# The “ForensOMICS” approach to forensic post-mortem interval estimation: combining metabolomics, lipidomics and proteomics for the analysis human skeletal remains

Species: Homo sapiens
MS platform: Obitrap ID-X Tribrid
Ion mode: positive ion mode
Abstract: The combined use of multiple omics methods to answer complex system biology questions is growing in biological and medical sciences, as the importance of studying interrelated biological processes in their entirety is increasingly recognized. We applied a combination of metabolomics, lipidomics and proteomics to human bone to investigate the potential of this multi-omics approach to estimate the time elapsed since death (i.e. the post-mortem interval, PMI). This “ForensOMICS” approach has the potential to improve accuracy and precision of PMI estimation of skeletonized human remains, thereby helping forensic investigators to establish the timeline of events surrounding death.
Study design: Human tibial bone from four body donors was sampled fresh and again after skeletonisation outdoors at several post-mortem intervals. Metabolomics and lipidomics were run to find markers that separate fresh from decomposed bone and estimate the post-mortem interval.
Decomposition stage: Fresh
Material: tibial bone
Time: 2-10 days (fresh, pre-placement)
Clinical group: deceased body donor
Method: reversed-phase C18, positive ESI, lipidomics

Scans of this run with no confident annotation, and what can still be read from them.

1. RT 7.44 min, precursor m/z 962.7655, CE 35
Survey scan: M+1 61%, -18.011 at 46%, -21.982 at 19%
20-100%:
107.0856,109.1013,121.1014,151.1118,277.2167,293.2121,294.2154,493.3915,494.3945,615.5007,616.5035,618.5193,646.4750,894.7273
Low-mass fragments fit 151.1118 C10H15O+, 109.1013 C8H13+, 107.0856 C8H11+.

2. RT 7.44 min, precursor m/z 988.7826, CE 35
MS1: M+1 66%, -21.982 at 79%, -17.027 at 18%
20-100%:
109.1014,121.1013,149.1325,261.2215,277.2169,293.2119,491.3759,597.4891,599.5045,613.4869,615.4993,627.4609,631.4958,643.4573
Tentative composition C59H106NO10+.
Annotated peaks: 643.4573 C39H63O7+; 631.4958 C39H67O6+; 627.4609 C39H63O6+; 615.4993 C39H67O5+; 599.5045 C39H67O4+; 597.4891 C39H65O4+; 491.3759 C33H49NO2+•; 293.2119 C18H29O3+; 277.2169 C18H29O2+; 261.2215 C18H29O+; 149.1325 C11H17+; 109.1014 C8H13+

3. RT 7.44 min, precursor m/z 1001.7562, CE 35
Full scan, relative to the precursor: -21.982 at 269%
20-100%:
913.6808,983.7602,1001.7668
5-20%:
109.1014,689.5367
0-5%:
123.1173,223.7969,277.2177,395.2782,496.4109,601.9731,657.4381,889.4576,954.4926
Low-mass fragments fit 123.1173 C9H15+, 109.1014 C8H13+.

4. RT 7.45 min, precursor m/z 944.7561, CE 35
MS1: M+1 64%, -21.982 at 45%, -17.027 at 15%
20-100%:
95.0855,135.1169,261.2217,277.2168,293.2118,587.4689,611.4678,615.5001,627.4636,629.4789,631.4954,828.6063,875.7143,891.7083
C57H102NO9+; most likely C57H98O9 as [M+NH4]+. No structure assigned.
Annotated peaks: 891.7083 C57H95O7+ loss of 2 H2O + NH3; 631.4954 C39H67O6+; 629.4789 C39H65O6+; 627.4636 C39H63O6+; 615.5001 C39H67O5+; 611.4678 C39H63O5+; 587.4689 C37H63O5+; 293.2118 C18H29O3+; 277.2168 C18H29O2+; 261.2217 C18H29O+; 95.0855 C7H11+

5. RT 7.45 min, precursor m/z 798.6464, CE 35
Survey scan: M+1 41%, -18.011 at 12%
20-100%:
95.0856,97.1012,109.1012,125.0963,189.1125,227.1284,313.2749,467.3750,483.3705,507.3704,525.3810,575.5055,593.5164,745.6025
Tentative composition C46H88NO9+.
Annotated peaks: 593.5164 C37H69O5+; 575.5055 C37H67O4+; 525.3810 C30H53O7+; 483.3705 C28H51O6+; 467.3750 C28H51O5+; 313.2749 C19H37O3+; 227.1284 C12H19O4+; 189.1125 C9H17O4+; 125.0963 C8H13O+; 109.1012 C8H13+; 97.1012 C7H13+; 95.0856 C7H11+

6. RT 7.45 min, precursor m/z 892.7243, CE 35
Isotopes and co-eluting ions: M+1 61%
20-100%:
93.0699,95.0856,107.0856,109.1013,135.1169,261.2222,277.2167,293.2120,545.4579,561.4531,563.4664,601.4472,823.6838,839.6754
Tentative composition C53H98NO9+. Another ion of the same compound would help confirm this.
Annotated peaks: 839.6754 C53H91O7+ loss of 2 H2O + NH3; 563.4664 C35H63O5+; 561.4531 C35H61O5+; 545.4579 C35H61O4+; 293.2120 C18H29O3+; 277.2167 C18H29O2+; 261.2222 C18H29O+; 109.1013 C8H13+; 107.0856 C8H11+; 95.0856 C7H11+; 93.0699 C7H9+

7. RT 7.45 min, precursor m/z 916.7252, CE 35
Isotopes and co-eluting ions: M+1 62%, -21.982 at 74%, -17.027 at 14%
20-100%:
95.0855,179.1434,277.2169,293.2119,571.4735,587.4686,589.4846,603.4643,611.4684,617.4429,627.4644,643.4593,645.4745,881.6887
Tentative composition C55H98NO9+.
Annotated peaks: 881.6887 C55H93O8+ loss of H2O + NH3; 645.4745 C39H65O7+; 643.4593 C39H63O7+; 627.4644 C39H63O6+; 617.4429 C37H61O7+; 611.4684 C39H63O5+; 603.4643 C37H63O6+; 589.4846 C37H65O5+; 587.4686 C37H63O5+; 571.4735 C37H63O4+; 293.2119 C18H29O3+; 277.2169 C18H29O2+; 179.1434 C12H19O+; 95.0855 C7H11+

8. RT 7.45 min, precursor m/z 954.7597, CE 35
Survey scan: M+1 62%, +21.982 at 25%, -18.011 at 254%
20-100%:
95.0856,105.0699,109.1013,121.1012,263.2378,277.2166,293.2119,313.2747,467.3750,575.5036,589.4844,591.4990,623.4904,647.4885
Low-mass fragments fit 109.1013 C8H13+, 105.0699 C8H9+, 95.0856 C7H11+.
